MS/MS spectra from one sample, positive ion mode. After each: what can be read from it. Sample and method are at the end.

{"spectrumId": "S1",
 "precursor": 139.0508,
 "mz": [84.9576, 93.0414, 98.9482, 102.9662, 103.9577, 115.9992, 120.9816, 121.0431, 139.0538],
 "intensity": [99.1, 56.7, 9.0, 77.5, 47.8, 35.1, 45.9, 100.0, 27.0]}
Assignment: C6H7N2O2+; most likely C6H6N2O2 as [M+H]+. No structure assigned. Some main peaks are unassigned, so the spectrum may be mixed. Retention time: 1.0 min.

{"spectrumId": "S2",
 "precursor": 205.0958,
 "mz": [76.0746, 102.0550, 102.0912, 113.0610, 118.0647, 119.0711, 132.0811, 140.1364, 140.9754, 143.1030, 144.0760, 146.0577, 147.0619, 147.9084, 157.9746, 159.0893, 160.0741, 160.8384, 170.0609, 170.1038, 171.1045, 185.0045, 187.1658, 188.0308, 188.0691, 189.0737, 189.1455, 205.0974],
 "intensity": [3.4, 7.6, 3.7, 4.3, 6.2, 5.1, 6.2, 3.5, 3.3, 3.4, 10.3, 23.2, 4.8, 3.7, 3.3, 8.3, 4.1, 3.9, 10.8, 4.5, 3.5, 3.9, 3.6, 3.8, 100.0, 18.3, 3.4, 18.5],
 "assignment": ["", "C4H8NO2+ (loss of C7H5N)", "", "C6H9O2+ (loss of C5H4N2)", "C8H8N+ (loss of C3H5NO2)", "", "C9H10N+ (loss of C2H3NO2)", "", "", "", "", "", "", "", "", "", "C10H10NO+ (loss of CH3NO)", "", "C11H8NO+ (loss of H2O + NH3)", "", "", "", "", "", "C11H10NO2+ (loss of NH3)", "", "", "C11H13N2O2+ (precursor)"]}
Assignment: [M+H]+ of C11H12N2O2, probably Tryptophan, NC(Cc1c[nH]c2ccccc12)C(=O)O. This scan alone may not settle the call. (p = 0.86). Retention time: 1.2 min.
Candidates for C11H12N2O2 [M+H]+, with the chance of each: Tryptophan, NC(Cc1c[nH]c2ccccc12)C(=O)O (86%); none of these (14%)

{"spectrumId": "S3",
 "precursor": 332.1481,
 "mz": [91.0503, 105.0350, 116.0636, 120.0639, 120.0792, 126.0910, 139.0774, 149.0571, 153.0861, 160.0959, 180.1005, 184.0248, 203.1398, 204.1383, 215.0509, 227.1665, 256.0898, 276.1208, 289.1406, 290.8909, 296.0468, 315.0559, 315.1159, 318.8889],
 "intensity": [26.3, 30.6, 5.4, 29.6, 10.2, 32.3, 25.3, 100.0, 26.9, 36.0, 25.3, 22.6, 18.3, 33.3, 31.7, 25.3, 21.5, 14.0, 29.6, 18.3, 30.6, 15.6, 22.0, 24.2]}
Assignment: Composition C18H22NO5+; not identified further. This scan alone may not settle the call. Retention time: 1.7 min.

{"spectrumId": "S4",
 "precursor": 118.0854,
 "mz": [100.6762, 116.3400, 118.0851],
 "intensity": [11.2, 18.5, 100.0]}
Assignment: Best ion formula, uncertain: C5H12NO2+. This scan alone may not settle the call. Retention time: 1.3 min.

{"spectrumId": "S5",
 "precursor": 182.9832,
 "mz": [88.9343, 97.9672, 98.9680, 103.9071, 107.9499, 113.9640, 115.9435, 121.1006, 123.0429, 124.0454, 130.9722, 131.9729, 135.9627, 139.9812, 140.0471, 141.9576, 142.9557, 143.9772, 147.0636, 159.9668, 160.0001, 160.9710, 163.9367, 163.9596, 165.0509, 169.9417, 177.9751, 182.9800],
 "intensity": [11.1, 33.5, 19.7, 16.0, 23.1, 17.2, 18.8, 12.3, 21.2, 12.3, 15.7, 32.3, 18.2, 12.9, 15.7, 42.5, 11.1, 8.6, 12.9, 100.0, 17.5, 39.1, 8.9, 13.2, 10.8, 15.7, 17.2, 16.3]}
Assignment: Likely inorganic or metal-containing ion. This scan alone may not settle the call. (p = 0.74). Retention time: 1.5 min.

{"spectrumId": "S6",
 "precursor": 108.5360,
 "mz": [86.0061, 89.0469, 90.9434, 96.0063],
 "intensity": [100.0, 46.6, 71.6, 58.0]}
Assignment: Likely inorganic or metal-containing ion. This scan alone may not settle the call. (p = 0.78). Retention time: 1.3 min.

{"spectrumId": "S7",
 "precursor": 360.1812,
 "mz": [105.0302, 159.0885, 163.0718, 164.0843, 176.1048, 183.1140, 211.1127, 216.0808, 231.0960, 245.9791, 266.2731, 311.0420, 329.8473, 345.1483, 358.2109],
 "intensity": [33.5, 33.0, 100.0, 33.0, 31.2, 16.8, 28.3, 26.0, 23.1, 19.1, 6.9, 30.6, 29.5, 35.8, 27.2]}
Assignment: Best ion formula, uncertain: C20H26NO5+. This scan alone may not settle the call. Some main peaks are unassigned, so the spectrum may be mixed. Retention time: 1.6 min.

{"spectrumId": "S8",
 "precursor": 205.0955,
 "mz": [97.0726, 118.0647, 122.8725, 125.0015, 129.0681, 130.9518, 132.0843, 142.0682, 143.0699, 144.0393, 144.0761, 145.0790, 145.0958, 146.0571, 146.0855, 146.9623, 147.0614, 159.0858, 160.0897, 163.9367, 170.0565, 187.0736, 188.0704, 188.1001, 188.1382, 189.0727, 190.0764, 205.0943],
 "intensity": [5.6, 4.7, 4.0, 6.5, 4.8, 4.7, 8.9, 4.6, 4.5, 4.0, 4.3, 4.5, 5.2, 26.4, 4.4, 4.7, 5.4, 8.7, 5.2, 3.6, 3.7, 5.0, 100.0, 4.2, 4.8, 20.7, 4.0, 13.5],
 "assignment": ["", "C8H8N+ (loss of C3H5NO2)", "", "", "", "", "", "", "", "", "", "", "", "", "", "", "", "", "", "", "", "", "C11H10NO2+ (loss of NH3)", "", "", "", "", ""]}
Assignment: [M+H]+ of C11H12N2O2, probably Tryptophan, NC(Cc1c[nH]c2ccccc12)C(=O)O. This scan alone may not settle the call. (p = 0.86). Retention time: 1.6 min.
Candidates for C11H12N2O2 [M+H]+, with the chance of each: Tryptophan, NC(Cc1c[nH]c2ccccc12)C(=O)O (86%); none of these (14%)

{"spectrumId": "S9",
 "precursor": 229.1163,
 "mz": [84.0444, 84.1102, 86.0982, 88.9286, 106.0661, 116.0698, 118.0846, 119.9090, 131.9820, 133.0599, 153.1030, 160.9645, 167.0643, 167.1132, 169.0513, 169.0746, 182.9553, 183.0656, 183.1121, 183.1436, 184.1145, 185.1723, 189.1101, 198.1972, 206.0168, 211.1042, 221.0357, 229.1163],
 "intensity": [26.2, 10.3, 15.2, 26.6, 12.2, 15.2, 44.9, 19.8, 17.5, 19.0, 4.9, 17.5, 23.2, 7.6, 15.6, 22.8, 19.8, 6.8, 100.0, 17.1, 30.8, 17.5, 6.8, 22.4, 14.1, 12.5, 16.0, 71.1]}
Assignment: Composition C10H17N2O4+; not identified further. This scan alone may not settle the call. Retention time: 1.3 min.

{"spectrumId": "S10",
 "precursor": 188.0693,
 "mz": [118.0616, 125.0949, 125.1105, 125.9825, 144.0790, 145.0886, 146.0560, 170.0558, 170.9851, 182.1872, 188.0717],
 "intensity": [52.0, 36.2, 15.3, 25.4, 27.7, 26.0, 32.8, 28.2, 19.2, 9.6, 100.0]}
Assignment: Composition C11H10NO2+; not identified further. This scan alone may not settle the call. Some main peaks are unassigned, so the spectrum may be mixed. Retention time: 1.6 min.

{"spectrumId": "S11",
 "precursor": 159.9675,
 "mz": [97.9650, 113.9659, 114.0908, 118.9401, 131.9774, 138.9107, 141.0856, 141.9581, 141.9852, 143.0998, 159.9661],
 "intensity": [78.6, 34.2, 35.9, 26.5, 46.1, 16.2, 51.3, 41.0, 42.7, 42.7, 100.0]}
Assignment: Likely inorganic or metal-containing ion. This scan alone may not settle the call. (p = 0.70). Retention time: 1.6 min.

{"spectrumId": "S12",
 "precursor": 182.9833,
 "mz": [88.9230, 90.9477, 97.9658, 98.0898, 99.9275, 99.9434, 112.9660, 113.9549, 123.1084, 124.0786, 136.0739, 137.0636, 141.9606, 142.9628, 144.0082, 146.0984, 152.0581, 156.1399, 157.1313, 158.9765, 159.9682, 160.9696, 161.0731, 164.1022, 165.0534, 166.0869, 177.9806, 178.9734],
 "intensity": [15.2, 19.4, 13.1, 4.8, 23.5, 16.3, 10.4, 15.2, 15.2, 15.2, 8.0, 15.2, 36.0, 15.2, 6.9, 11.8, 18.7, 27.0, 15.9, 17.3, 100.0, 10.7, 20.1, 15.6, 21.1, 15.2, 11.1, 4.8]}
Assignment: Likely inorganic or metal-containing ion. This scan alone may not settle the call. (p = 0.78). Retention time: 0.9 min.

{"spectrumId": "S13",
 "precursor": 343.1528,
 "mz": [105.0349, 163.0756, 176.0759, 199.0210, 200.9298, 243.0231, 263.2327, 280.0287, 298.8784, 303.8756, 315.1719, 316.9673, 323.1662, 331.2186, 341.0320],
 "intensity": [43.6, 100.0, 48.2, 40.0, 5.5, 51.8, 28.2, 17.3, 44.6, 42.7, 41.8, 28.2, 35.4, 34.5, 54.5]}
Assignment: Best ion formula, uncertain: C20H23O5+. This scan alone may not settle the call. Some main peaks are unassigned, so the spectrum may be mixed. Retention time: 1.3 min.

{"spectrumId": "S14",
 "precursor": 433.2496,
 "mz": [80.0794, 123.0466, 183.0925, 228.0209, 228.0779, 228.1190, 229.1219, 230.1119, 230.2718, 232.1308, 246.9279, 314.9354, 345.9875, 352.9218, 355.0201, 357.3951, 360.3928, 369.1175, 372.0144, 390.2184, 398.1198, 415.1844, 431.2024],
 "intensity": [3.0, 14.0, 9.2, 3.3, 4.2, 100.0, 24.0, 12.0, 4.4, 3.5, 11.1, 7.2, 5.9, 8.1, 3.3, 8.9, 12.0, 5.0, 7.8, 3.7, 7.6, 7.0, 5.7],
 "assignment": ["", "", "C12H11N2+", "", "", "C9H19NNaO4+", "", "", "", "", "", "", "", "", "", "", "", "", "", "", "", "", ""]}
Assignment: Best ion formula, uncertain: C18H38N2NaO8+. This ion alone may not settle the call. (p = 0.61). Retention time: 0.8 min.

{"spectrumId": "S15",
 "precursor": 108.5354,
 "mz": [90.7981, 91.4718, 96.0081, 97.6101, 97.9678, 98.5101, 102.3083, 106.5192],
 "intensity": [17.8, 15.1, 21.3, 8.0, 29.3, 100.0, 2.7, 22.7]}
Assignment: Likely inorganic or metal-containing ion. This scan alone may not settle the call. (p = 0.76). Retention time: 1.4 min.

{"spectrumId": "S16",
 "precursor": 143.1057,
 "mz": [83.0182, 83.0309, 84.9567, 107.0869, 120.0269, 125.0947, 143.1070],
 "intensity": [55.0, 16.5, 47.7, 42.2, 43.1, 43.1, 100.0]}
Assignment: Best ion formula, uncertain: C8H15O2+. Retention time: 1.7 min.

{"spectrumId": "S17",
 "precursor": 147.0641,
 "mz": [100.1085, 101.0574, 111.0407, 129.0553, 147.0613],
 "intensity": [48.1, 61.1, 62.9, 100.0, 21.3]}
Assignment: C6H11O4+; most likely C6H10O4 as [M+H]+. No structure assigned. Retention time: 1.1 min.

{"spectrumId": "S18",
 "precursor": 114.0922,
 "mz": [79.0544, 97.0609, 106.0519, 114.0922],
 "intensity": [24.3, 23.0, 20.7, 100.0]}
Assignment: Composition C6H12NO+; not identified further. This scan alone may not settle the call. Retention time: 1.4 min.

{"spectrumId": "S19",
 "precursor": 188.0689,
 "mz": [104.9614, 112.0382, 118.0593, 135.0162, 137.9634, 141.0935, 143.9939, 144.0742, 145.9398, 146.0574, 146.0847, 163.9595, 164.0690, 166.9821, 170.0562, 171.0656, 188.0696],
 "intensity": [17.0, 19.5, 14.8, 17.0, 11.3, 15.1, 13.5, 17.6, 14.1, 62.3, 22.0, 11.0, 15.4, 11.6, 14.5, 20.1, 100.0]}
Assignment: Composition C11H10NO2+; not identified further. This scan alone may not settle the call. Some main peaks are unassigned, so the spectrum may be mixed. Retention time: 1.1 min.

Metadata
Sample origin: Homo sapiens
Mass spectrometer: maXis
Time: week 9
Treatment: personal products resumed
Material: skin swab, Face
Method: C18 positive ESI, maXis Q-TOF
Clinical group: healthy
Project: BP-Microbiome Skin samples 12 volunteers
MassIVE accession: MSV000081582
